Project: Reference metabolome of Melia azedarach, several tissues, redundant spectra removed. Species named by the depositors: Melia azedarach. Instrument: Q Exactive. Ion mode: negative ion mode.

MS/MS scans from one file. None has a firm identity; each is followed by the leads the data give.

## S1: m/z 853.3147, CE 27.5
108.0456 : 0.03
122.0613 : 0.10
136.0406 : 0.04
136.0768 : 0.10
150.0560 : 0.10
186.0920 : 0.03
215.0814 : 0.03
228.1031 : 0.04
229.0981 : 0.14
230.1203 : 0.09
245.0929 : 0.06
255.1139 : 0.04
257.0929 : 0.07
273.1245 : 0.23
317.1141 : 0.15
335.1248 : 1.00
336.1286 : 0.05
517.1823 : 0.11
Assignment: Tentative composition C41H49N4O16-.
Peak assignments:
- 122.0613 C7H8NO-
- 136.0406 C7H6NO2-
- 136.0768 C8H10NO-
- 150.0560 C8H8NO2-
- 229.0981 C13H13N2O2-
- 230.1203 C14H16NO2-
- 245.0929 C13H13N2O3-
- 255.1139 C15H15N2O2-
- 257.0929 C14H13N2O3-
- 273.1245 C15H17N2O3-
- 317.1141 C16H17N2O5-
- 335.1248 C16H19N2O6-
- 517.1823 C22H31NO13-•

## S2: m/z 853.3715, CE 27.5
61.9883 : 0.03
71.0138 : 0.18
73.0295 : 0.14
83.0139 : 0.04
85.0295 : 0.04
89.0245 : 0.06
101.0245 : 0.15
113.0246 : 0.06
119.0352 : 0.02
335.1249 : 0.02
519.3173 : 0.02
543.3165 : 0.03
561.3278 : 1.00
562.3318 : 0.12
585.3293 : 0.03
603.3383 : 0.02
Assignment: Tentative composition C38H61O21-.
Peak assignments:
- 71.0138 C3H3O2-
- 73.0295 C3H5O2-
- 83.0139 C4H3O2-
- 85.0295 C4H5O2-
- 89.0245 C3H5O3-
- 101.0245 C4H5O3-
- 113.0246 C5H5O3-
- 561.3278 C28H49O11-

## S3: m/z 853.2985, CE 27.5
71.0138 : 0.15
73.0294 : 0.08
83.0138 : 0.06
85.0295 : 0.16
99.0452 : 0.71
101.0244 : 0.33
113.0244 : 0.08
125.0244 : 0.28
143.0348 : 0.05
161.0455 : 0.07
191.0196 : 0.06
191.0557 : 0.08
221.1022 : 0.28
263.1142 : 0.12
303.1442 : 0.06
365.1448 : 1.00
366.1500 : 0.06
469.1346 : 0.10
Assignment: Tentative composition C36H53O23-.
Peak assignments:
- 71.0138 C3H3O2-
- 73.0294 C3H5O2-
- 83.0138 C4H3O2-
- 85.0295 C4H5O2-
- 99.0452 C5H7O2-
- 101.0244 C4H5O3-
- 113.0244 C5H5O3-
- 125.0244 C6H5O3-
- 143.0348 C6H7O4-
- 161.0455 C6H9O5-
- 191.0196 C6H7O7-
- 191.0557 C7H11O6-
- 263.1142 C11H19O7-

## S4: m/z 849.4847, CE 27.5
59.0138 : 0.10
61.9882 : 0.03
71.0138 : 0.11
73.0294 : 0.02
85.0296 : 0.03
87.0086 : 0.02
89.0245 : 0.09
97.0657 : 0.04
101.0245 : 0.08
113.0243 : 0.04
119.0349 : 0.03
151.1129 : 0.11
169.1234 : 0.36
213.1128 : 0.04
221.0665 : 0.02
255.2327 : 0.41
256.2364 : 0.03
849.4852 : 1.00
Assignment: Ion C42H73O17-, likely [M-H]- of C42H74O17; structure open.
Peak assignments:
- 59.0138 C2H3O2-
- 71.0138 C3H3O2-
- 73.0294 C3H5O2-
- 85.0296 C4H5O2-
- 87.0086 C3H3O3-
- 89.0245 C3H5O3-
- 97.0657 C6H9O-
- 101.0245 C4H5O3-
- 113.0243 C5H5O3-
- 119.0349 C4H7O4-
- 151.1129 C10H15O-
- 169.1234 C10H17O2-
- 221.0665 C8H13O7-
- 255.2327 C16H31O2-
- 849.4852 C42H73O17- (precursor)

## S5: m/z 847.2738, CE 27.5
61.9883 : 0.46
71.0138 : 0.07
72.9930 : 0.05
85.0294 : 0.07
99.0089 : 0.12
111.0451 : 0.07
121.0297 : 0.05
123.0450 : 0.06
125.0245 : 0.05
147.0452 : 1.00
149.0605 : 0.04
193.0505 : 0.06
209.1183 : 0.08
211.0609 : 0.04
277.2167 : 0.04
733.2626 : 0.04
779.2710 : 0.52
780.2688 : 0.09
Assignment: Low-mass fragments fit 111.0451 C6H7O2-, 99.0089 C4H3O3-, 85.0294 C4H5O2-, 71.0138 C3H3O2-.

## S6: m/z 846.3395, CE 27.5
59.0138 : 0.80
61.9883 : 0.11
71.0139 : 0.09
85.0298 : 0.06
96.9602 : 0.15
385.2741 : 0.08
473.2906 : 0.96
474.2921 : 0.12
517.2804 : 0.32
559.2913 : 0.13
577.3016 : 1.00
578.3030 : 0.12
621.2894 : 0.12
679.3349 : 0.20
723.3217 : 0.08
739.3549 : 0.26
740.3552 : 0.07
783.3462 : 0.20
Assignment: Low-mass fragments fit 85.0298 C4H5O2-, 71.0139 C3H3O2-, 59.0138 C2H3O2-.

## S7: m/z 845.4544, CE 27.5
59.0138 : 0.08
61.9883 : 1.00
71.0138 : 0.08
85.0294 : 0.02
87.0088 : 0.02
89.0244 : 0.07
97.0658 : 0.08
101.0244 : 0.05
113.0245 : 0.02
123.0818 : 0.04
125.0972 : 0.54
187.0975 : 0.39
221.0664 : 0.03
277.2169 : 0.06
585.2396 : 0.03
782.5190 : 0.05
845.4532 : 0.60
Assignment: Low-mass fragments fit 125.0972 C8H13O-, 101.0244 C4H5O3-, 97.0658 C6H9O-, 89.0244 C3H5O3-, 71.0138 C3H3O2-, 59.0138 C2H3O2-.

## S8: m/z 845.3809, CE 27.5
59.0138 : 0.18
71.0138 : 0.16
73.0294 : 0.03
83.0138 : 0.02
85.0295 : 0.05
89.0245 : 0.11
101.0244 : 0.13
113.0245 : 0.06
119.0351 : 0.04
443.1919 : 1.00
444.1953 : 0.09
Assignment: Tentative composition C40H61O19-.
